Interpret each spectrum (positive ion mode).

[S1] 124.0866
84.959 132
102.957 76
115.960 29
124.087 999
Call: Tentative composition C6H10N3+. RT = 7.9 min

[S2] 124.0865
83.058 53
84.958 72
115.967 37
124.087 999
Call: Tentative composition C6H10N3+. RT = 8.0 min

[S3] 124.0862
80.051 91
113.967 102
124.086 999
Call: Tentative composition C6H10N3+. This scan alone may not settle the call. RT = 8.0 min

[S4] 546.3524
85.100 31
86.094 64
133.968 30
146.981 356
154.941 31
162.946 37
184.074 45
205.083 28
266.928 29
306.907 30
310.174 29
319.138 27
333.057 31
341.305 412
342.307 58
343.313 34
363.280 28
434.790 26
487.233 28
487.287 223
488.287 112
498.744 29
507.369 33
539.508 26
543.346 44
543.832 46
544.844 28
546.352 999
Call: Tentatively the lipid LPC 18:0 or its isomer PC O-18:0 (C26H54NO7P, [M+Na]+). RT = 8.0 min.
Peaks: 85.100: C6H13+; 146.981: C2H5NaO4P+; 184.074: C12H10NO+; 341.305: C21H41O3+; 546.352: C26H54NNaO7P+ (precursor)

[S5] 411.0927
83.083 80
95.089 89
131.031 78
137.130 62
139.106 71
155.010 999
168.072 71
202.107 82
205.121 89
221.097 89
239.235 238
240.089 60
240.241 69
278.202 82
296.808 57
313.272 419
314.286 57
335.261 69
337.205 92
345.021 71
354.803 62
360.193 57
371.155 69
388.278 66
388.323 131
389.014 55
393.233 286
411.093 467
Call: Tentative composition C20H15F3N2NaO3+. This ion alone may not settle the call. RT = 8.0 min

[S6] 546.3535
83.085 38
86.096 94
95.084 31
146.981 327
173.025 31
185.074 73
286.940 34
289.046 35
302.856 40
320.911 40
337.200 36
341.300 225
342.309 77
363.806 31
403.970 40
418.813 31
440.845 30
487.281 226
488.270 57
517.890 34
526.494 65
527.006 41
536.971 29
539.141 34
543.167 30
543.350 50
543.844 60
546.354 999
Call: Probably LPC 18:0 or its isomer PC O-18:0, C26H54NO7P, as [M+Na]+. RT = 8.0 min

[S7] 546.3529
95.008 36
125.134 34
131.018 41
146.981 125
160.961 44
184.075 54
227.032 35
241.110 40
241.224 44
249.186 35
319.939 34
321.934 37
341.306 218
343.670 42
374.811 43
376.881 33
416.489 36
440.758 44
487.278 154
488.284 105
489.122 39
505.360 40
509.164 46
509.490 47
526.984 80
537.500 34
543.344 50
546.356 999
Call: Losses from the precursor: C3H9N to 487.278. Candidate ion formulas, none certain: C26H54NNaO7P+, score 0.21. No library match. RT = 8.1 min

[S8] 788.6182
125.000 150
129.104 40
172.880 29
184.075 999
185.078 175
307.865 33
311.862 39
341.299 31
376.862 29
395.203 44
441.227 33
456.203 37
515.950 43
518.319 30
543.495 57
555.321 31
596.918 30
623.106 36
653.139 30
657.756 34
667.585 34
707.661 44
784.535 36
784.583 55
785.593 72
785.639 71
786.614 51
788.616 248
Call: Likely formula C44H86NO8P ([M+H]+, ion C44H87NO8P+). Likely class: Glycerophospholipids. RT = 8.1 min.
Peaks: 125.000: C2H6O4P+; 184.075: C12H10NO+; 543.495: C33H67O5+

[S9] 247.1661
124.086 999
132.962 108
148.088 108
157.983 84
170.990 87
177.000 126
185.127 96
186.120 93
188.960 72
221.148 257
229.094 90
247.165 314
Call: Tentative composition C12H19N6+. This scan alone may not settle the call. RT = 8.1 min.
Peaks: 124.086: C6H10N3+; 247.165: C12H19N6+ (precursor)

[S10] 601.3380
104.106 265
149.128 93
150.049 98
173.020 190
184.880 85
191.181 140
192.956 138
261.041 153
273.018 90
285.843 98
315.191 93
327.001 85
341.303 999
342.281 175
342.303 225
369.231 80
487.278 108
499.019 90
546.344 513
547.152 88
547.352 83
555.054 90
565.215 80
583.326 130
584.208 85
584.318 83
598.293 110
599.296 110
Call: Losses from the precursor: H2O to 583.326. No formula scored well. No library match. RT = 8.2 min

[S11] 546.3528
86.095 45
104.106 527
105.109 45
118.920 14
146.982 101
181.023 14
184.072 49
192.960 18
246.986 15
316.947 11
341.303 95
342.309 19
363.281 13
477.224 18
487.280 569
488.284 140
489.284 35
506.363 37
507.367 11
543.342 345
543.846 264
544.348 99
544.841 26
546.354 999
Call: Tentatively the lipid LPC 18:0 (C26H54NO7P, [M+Na]+). RT = 8.2 min.
Peaks: 86.095: C5H12N+; 104.106: C5H14NO+; 146.982: C2H5NaO4P+; 341.303: C21H41O3+; 487.280: C23H45NaO7P+ (C3H9N lost); 546.354: C26H54NNaO7P+ (precursor)

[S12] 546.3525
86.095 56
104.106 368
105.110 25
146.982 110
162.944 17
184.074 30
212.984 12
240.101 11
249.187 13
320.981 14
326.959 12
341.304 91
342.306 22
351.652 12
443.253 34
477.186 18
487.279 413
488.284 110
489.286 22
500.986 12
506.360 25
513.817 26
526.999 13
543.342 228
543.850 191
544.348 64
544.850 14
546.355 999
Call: Losses from the precursor: C3H9N to 487.279. Fragments with one fitting formula: 104.106 C5H14NO+. Commonly read as 104.106 (choline), though other structures fit. No formula scored well. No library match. RT = 8.2 min

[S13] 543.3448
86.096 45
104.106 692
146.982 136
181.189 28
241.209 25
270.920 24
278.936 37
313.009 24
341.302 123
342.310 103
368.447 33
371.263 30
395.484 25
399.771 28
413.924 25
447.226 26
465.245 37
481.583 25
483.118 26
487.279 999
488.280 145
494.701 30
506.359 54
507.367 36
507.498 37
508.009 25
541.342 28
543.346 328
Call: Losses from the precursor: C4H8 to 487.279. Fragments with one fitting formula: 104.106 C5H14NO+. Commonly read as 104.106 (choline), though other structures fit. No formula scored well. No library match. RT = 8.2 min

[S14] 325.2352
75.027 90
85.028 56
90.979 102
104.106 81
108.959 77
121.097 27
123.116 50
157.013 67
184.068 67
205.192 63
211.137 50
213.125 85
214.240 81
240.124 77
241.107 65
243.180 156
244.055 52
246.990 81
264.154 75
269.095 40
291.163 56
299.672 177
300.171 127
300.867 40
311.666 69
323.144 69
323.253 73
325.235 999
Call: Tentative composition C19H33O4+. This scan alone may not settle the call. RT = 8.2 min

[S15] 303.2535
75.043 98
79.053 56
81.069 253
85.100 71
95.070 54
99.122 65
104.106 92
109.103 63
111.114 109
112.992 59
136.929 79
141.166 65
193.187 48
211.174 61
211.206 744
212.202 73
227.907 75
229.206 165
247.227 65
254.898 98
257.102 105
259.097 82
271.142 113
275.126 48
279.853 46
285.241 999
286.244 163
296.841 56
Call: Tentatively the lipid MG 14:0 (C17H34O4, [M+H]+). RT = 8.3 min

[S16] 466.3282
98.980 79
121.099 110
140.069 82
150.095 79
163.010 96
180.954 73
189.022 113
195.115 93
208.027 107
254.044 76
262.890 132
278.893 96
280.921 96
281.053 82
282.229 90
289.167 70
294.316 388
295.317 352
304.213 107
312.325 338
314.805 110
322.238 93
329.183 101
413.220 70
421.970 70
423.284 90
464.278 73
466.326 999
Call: Tentative composition C23H49NO6P+. RT = 8.4 min

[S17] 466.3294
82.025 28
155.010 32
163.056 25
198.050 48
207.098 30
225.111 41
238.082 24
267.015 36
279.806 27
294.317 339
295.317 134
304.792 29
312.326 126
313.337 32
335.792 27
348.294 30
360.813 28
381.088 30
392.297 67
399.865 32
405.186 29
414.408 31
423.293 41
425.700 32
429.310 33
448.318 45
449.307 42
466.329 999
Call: Ion formula C23H49NO6P+; adduct and structure open. RT = 8.4 min

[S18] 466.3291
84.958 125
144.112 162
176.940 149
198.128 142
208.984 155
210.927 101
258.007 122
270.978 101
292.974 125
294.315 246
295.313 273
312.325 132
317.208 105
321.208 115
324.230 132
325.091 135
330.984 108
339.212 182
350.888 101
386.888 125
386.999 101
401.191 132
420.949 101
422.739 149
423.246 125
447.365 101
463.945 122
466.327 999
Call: Ion formula C23H49NO6P+; adduct and structure open. This scan alone may not settle the call. Some main peaks are unassigned, so the spectrum may be mixed. RT = 8.4 min

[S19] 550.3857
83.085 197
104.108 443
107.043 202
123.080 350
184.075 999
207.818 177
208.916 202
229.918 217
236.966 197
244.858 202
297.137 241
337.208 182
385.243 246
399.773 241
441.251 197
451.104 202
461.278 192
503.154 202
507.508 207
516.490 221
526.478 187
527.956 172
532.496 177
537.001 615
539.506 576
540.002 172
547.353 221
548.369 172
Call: Likely formula C28H56NO7P ([M+H]+, ion C28H57NO7P+). Some main peaks are unassigned, so the spectrum may be mixed. RT = 8.4 min

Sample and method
Acquired on: maXis 4G
Run type: blank
Dataset: Nobel twin study blood plasma
Repository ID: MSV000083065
